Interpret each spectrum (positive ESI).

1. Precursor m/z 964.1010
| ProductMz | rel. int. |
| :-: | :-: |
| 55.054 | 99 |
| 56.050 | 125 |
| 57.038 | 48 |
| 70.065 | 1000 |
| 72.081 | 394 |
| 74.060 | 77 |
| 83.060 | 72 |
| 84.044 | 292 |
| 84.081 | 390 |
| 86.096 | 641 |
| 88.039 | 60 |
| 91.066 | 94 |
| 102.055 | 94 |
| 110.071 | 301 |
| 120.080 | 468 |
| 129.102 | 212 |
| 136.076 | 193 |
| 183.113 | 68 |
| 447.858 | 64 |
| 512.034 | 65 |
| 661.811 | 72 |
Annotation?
Low-mass fragments fit 136.076 C8H10NO+, 129.102 C6H13N2O+, 120.080 C8H10N+, 110.071 C5H8N3+, 102.055 C4H8NO2+, 88.039 C3H6NO2+, 86.096 C5H12N+, 84.081 C5H10N+, 84.044 C4H6NO+, 83.060 C4H7N2+, 74.060 C3H8NO+, 72.081 C4H10N+, 70.065 C4H8N+, 56.050 C3H6N+, 55.054 C4H7+. Formula: undetermined. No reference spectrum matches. tR 5.6 min.

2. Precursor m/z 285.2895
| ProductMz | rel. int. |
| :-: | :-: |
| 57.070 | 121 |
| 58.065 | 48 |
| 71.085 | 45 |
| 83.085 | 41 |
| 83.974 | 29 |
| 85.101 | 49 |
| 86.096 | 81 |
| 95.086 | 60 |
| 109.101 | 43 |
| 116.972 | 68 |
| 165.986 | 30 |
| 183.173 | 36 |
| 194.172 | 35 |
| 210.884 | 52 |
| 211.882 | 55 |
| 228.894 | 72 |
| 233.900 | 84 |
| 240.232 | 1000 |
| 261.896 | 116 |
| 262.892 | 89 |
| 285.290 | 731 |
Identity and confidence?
[M+H]+ of C17H36N2O; a weak lead is N-[3-(Dimethylamino)propyl]dodecanamide, CCCCCCCCCCCC(=O)NCCCN(C)C or something close to it. Confidence 0.64. tR 6.0 min.
Chance of each structure for C17H36N2O [M+H]+: N-[3-(Dimethylamino)propyl]dodecanamide, CCCCCCCCCCCC(=O)NCCCN(C)C, p=0.64 | other, p=0.36
Peak assignments: 57.070 = C4H9+ | 58.065 = C3H8N+ | 71.085 = C5H11+ | 83.085 = C6H11+ | 85.101 = C6H13+ | 86.096 = C5H12N+ (C12H25NO lost) | 95.086 = C7H11+ (C10H26N2O lost) | 109.101 = C8H13+ (C9H24N2O lost) | 240.232 = C15H30NO+ (C2H7N lost) | 285.290 = precursor

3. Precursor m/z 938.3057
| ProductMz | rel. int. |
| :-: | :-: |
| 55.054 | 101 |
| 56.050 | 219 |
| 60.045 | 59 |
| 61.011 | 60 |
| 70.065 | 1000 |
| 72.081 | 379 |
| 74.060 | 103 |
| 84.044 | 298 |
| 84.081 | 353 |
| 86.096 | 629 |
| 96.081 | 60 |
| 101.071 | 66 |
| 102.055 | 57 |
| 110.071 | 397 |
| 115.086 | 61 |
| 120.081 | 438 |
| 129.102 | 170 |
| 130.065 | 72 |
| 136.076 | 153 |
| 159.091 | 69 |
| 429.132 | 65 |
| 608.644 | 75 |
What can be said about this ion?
Low-mass fragments fit 136.076 C8H10NO+, 130.065 C9H8N+, 129.102 C6H13N2O+, 120.081 C8H10N+, 115.086 C5H11N2O+, 110.071 C5H8N3+, 102.055 C4H8NO2+, 101.071 C4H9N2O+, 96.081 C6H10N+, 86.096 C5H12N+, 84.081 C5H10N+, 84.044 C4H6NO+, 74.060 C3H8NO+, 72.081 C4H10N+, 70.065 C4H8N+, 60.045 C2H6NO+, 56.050 C3H6N+, 55.054 C4H7+. Formula: undetermined. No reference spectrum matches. tR 5.7 min.

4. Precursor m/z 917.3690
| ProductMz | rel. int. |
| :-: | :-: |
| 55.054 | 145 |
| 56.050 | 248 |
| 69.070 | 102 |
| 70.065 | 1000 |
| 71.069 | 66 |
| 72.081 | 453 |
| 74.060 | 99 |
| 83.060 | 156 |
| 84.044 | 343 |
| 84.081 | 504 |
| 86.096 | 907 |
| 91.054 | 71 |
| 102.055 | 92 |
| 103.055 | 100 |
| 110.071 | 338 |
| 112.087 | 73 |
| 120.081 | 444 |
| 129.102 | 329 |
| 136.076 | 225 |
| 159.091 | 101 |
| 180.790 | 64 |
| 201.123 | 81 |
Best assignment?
Low-mass fragments fit 159.091 C10H11N2+, 136.076 C8H10NO+, 129.102 C6H13N2O+, 120.081 C8H10N+, 110.071 C5H8N3+, 103.055 C8H7+, 102.055 C4H8NO2+, 91.054 C7H7+, 86.096 C5H12N+, 84.081 C5H10N+, 84.044 C4H6NO+, 83.060 C4H7N2+, 74.060 C3H8NO+, 72.081 C4H10N+, 70.065 C4H8N+, 69.070 C5H9+, 56.050 C3H6N+, 55.054 C4H7+. Formula: undetermined. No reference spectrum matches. tR 5.6 min.

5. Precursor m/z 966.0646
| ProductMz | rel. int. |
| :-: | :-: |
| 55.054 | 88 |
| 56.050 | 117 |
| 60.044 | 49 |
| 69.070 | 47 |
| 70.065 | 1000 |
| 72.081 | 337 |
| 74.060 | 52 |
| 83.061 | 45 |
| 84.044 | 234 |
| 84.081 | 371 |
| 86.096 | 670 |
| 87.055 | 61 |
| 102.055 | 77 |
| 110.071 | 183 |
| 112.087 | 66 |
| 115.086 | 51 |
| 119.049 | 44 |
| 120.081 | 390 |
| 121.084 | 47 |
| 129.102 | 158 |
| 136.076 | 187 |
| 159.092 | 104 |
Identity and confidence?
Low-mass fragments fit 159.092 C10H11N2+, 136.076 C8H10NO+, 129.102 C6H13N2O+, 120.081 C8H10N+, 115.086 C5H11N2O+, 112.087 C5H10N3+, 110.071 C5H8N3+, 102.055 C4H8NO2+, 87.055 C3H7N2O+, 86.096 C5H12N+, 84.081 C5H10N+, 84.044 C4H6NO+, 74.060 C3H8NO+, 72.081 C4H10N+, 70.065 C4H8N+, 56.050 C3H6N+, 55.054 C4H7+. Formula: undetermined. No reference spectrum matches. tR 5.4 min.

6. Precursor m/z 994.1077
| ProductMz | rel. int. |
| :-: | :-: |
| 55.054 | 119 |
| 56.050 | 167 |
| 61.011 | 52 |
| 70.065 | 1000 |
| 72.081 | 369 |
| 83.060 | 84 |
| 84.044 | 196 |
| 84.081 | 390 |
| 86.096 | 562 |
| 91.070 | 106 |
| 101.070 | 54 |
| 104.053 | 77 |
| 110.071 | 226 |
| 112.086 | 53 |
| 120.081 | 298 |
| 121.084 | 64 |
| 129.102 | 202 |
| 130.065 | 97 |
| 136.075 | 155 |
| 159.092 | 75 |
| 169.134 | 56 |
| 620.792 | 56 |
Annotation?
Low-mass fragments fit 169.134 C9H17N2O+, 159.092 C10H11N2+, 136.075 C8H10NO+, 130.065 C9H8N+, 129.102 C6H13N2O+, 120.081 C8H10N+, 112.086 C5H10N3+, 110.071 C5H8N3+, 101.070 C4H9N2O+, 86.096 C5H12N+, 84.081 C5H10N+, 84.044 C4H6NO+, 83.060 C4H7N2+, 72.081 C4H10N+, 70.065 C4H8N+, 56.050 C3H6N+, 55.054 C4H7+. Formula: undetermined. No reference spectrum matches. tR 5.7 min.

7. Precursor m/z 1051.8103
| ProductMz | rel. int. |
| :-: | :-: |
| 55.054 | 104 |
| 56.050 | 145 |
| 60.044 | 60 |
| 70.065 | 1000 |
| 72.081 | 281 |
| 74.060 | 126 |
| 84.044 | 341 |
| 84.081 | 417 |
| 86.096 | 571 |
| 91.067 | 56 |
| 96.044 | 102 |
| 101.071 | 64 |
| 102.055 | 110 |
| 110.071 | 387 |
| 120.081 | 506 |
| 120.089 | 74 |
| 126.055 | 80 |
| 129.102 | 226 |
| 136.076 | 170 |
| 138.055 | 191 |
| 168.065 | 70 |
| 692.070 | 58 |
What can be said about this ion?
Low-mass fragments fit 138.055 C7H8NO2+, 136.076 C8H10NO+, 129.102 C6H13N2O+, 126.055 C6H8NO2+, 120.081 C8H10N+, 110.071 C5H8N3+, 102.055 C4H8NO2+, 101.071 C4H9N2O+, 96.044 C5H6NO+, 86.096 C5H12N+, 84.081 C5H10N+, 84.044 C4H6NO+, 74.060 C3H8NO+, 72.081 C4H10N+, 70.065 C4H8N+, 60.044 C2H6NO+, 56.050 C3H6N+, 55.054 C4H7+. Formula: undetermined. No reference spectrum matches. tR 5.5 min.

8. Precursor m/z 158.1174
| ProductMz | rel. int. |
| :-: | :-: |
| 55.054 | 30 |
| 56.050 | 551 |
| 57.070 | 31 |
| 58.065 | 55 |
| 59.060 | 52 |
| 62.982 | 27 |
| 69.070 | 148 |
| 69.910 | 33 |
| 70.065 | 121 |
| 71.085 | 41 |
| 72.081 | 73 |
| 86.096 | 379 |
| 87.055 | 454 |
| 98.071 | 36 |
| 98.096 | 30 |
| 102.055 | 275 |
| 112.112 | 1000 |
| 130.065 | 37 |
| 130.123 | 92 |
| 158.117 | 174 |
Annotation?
Ion C8H16NO2+, likely [M+H]+ of C8H15NO2; structure open. Confidence 0.86. tR 9.9 min.
Chance of each structure for C8H15NO2 [M+H]+: 2-(ethenylamino)-4-methylpentanoic acid, C=CNC(CC(C)C)C(=O)O, p=0.13 | 2-methyl-4-(2-methylpropyl)-1,3-oxazolidin-5-one, CC(C)CC1NC(C)OC1=O, p=0.04 | other, p=0.83
Peak assignments: 56.050 = C3H6N+ (C5H10O2 lost) | 58.065 = C3H8N+ (C5H8O2 lost) | 69.070 = C5H9+ (C3H7NO2 lost) | 70.065 = C4H8N+ (C4H8O2 lost) | 71.085 = C5H11+ (C3H5NO2 lost) | 72.081 = C4H10N+ (C4H6O2 lost) | 86.096 = C5H12N+ (C3H4O2 lost) | 102.055 = C4H8NO2+ (C4H8 lost) | 112.112 = C7H14N+ (CH2O2 lost) | 130.123 = C7H16NO+ (CO lost) | 158.117 = precursor

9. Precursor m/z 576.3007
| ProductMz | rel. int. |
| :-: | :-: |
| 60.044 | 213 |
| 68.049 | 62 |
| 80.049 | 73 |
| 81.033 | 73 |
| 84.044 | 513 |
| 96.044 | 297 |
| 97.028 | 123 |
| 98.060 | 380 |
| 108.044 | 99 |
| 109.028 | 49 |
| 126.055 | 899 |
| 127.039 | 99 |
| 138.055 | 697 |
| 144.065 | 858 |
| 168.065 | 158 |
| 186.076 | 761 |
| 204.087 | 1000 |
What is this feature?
Tentative composition C27H46NO12+. Confidence 0.75. tR 6.1 min.
Peak assignments: 60.044 = C2H6NO+ | 68.049 = C4H6N+ | 80.049 = C5H6N+ | 81.033 = C5H5O+ | 84.044 = C4H6NO+ | 96.044 = C5H6NO+ | 97.028 = C5H5O2+ | 98.060 = C5H8NO+ | 108.044 = C6H6NO+ | 109.028 = C6H5O2+ | 126.055 = C6H8NO2+ | 127.039 = C6H7O3+ | 138.055 = C7H8NO2+ | 144.065 = C6H10NO3+ | 168.065 = C8H10NO3+ | 186.076 = C8H12NO4+ | 204.087 = C8H14NO5+

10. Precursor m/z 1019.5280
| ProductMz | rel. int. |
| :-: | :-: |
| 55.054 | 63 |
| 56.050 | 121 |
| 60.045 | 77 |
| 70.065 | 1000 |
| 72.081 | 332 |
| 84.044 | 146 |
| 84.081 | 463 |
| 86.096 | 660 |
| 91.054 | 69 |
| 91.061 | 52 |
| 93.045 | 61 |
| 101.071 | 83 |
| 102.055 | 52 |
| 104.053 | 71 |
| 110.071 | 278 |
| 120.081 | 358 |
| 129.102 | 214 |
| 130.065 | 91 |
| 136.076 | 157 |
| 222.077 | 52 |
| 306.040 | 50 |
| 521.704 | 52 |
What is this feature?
Tentative composition C49H71N12O12+. Confidence 0.50. tR 5.6 min.
Peak assignments: 55.054 = C4H7+ | 56.050 = C3H6N+ | 60.045 = C2H6NO+ | 70.065 = C4H8N+ | 72.081 = C4H10N+ | 84.044 = C4H6NO+ | 84.081 = C5H10N+ | 86.096 = C5H12N+ | 91.054 = C7H7+ | 93.045 = C5H5N2+ | 101.071 = C4H9N2O+ | 102.055 = C4H8NO2+ | 110.071 = C5H8N3+ | 120.081 = C8H10N+ | 129.102 = C6H13N2O+ | 130.065 = C9H8N+ | 136.076 = C8H10NO+ | 222.077 = C12H8N5+

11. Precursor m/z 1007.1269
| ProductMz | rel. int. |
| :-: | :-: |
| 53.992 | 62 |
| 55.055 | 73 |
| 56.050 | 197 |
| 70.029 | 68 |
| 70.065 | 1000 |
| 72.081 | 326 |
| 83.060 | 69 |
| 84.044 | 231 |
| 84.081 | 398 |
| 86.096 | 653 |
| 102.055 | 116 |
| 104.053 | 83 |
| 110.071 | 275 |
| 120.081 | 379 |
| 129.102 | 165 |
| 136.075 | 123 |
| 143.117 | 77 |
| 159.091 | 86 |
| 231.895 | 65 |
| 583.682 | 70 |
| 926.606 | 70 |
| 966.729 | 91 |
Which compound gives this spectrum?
Low-mass fragments fit 136.075 C8H10NO+, 129.102 C6H13N2O+, 120.081 C8H10N+, 110.071 C5H8N3+, 102.055 C4H8NO2+, 86.096 C5H12N+, 84.081 C5H10N+, 84.044 C4H6NO+, 83.060 C4H7N2+, 72.081 C4H10N+, 70.065 C4H8N+, 70.029 C3H4NO+, 56.050 C3H6N+, 55.055 C4H7+. Formula: undetermined. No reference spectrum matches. tR 5.7 min.

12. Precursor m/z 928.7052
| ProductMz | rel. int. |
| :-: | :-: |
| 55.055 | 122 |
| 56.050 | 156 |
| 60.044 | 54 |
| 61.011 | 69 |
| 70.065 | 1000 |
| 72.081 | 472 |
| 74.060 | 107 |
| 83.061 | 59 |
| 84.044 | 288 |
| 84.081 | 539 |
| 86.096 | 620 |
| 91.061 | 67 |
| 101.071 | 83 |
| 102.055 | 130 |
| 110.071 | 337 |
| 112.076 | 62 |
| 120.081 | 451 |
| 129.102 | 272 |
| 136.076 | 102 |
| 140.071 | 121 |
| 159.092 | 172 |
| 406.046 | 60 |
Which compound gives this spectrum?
Low-mass fragments fit 140.071 C7H10NO2+, 136.076 C8H10NO+, 129.102 C6H13N2O+, 120.081 C8H10N+, 112.076 C6H10NO+, 110.071 C5H8N3+, 102.055 C4H8NO2+, 101.071 C4H9N2O+, 86.096 C5H12N+, 84.081 C5H10N+, 84.044 C4H6NO+, 83.061 C4H7N2+, 74.060 C3H8NO+, 72.081 C4H10N+, 70.065 C4H8N+, 60.044 C2H6NO+, 56.050 C3H6N+, 55.055 C4H7+. Formula: undetermined. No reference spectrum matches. tR 5.6 min.

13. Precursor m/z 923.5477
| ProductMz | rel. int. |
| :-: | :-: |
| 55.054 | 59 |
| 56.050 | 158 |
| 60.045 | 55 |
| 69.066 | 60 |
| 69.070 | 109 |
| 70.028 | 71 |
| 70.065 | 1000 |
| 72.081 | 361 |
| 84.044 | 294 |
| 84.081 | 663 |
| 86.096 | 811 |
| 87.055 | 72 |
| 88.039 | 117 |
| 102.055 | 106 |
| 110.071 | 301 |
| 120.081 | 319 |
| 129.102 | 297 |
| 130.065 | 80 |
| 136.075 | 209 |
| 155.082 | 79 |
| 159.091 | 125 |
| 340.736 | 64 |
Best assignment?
Low-mass fragments fit 159.091 C10H11N2+, 155.082 C7H11N2O2+, 136.075 C8H10NO+, 130.065 C9H8N+, 129.102 C6H13N2O+, 120.081 C8H10N+, 110.071 C5H8N3+, 102.055 C4H8NO2+, 88.039 C3H6NO2+, 87.055 C3H7N2O+, 86.096 C5H12N+, 84.081 C5H10N+, 84.044 C4H6NO+, 72.081 C4H10N+, 70.065 C4H8N+, 70.028 C3H4NO+, 69.070 C5H9+, 60.045 C2H6NO+, 56.050 C3H6N+, 55.054 C4H7+. Formula: undetermined. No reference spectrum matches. tR 5.7 min.

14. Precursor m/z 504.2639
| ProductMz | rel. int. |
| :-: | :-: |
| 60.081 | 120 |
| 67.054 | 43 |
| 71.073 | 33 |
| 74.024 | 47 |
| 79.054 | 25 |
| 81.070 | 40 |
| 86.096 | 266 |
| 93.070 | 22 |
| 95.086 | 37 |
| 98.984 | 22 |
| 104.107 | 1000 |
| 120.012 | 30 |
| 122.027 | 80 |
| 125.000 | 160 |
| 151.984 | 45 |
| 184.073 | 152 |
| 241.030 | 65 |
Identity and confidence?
Tentative composition C24H43N2O5S2+. The selected precursor is its M+1 isotope peak. Confidence 0.85. tR 7.2 min.

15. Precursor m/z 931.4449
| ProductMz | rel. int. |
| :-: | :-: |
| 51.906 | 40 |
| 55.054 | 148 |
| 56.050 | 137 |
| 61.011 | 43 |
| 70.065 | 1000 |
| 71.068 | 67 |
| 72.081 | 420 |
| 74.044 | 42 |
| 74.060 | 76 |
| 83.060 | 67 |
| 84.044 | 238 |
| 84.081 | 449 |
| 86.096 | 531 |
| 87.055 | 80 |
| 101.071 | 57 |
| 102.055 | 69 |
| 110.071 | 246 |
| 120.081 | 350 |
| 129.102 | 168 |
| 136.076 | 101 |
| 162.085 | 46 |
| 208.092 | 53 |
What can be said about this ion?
Low-mass fragments fit 136.076 C8H10NO+, 129.102 C6H13N2O+, 120.081 C8H10N+, 110.071 C5H8N3+, 102.055 C4H8NO2+, 101.071 C4H9N2O+, 87.055 C3H7N2O+, 86.096 C5H12N+, 84.081 C5H10N+, 84.044 C4H6NO+, 83.060 C4H7N2+, 74.060 C3H8NO+, 72.081 C4H10N+, 70.065 C4H8N+, 56.050 C3H6N+, 55.054 C4H7+. Formula: undetermined. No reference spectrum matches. tR 5.5 min.

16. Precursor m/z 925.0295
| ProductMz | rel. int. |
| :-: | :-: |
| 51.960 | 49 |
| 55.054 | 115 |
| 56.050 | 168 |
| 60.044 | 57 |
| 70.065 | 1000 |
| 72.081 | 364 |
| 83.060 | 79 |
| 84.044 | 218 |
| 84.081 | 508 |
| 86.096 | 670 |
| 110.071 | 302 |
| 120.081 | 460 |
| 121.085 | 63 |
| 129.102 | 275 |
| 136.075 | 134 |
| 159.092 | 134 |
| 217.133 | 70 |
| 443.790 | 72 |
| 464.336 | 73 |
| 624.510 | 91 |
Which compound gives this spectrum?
Low-mass fragments fit 159.092 C10H11N2+, 136.075 C8H10NO+, 129.102 C6H13N2O+, 120.081 C8H10N+, 110.071 C5H8N3+, 86.096 C5H12N+, 84.081 C5H10N+, 84.044 C4H6NO+, 83.060 C4H7N2+, 72.081 C4H10N+, 70.065 C4H8N+, 60.044 C2H6NO+, 56.050 C3H6N+, 55.054 C4H7+. Formula: undetermined. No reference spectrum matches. tR 5.7 min.

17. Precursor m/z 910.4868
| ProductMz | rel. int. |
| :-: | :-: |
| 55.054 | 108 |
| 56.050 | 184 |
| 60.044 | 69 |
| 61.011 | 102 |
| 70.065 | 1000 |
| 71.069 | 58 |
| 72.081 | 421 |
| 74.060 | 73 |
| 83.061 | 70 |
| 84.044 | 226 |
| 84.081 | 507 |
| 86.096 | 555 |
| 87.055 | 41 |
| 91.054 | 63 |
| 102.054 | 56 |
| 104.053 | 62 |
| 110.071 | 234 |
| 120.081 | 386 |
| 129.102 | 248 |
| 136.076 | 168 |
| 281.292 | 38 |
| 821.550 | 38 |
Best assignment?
Low-mass fragments fit 136.076 C8H10NO+, 129.102 C6H13N2O+, 120.081 C8H10N+, 110.071 C5H8N3+, 102.054 C4H8NO2+, 91.054 C7H7+, 86.096 C5H12N+, 84.081 C5H10N+, 84.044 C4H6NO+, 83.061 C4H7N2+, 74.060 C3H8NO+, 72.081 C4H10N+, 70.065 C4H8N+, 60.044 C2H6NO+, 56.050 C3H6N+, 55.054 C4H7+. Formula: undetermined. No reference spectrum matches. tR 5.6 min.

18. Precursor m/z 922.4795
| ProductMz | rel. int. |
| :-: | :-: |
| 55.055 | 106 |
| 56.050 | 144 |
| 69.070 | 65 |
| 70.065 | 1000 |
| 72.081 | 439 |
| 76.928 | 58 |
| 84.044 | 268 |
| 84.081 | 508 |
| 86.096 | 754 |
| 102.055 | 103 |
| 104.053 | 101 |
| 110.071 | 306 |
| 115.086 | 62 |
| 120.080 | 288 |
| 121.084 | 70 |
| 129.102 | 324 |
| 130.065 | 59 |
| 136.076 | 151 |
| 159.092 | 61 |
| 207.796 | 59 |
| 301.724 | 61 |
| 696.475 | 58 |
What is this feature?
Low-mass fragments fit 159.092 C10H11N2+, 130.065 C9H8N+, 129.102 C6H13N2O+, 120.080 C8H10N+, 115.086 C5H11N2O+, 110.071 C5H8N3+, 102.055 C4H8NO2+, 86.096 C5H12N+, 84.081 C5H10N+, 84.044 C4H6NO+, 72.081 C4H10N+, 70.065 C4H8N+, 69.070 C5H9+, 56.050 C3H6N+, 55.055 C4H7+. Formula: undetermined. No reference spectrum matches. tR 5.6 min.

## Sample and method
Species: Mus musculus
Mass spectrometer: Q Exactive
Preparation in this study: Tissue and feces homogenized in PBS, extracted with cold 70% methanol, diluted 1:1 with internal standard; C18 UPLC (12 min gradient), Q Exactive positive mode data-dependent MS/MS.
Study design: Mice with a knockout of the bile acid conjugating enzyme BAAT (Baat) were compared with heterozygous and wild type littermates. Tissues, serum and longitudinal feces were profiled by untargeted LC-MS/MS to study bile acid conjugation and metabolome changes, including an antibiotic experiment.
Genotype: wild type
Extract: 70% methanol
Material: kidney
Dataset: BAAT knockout mouse metabolome
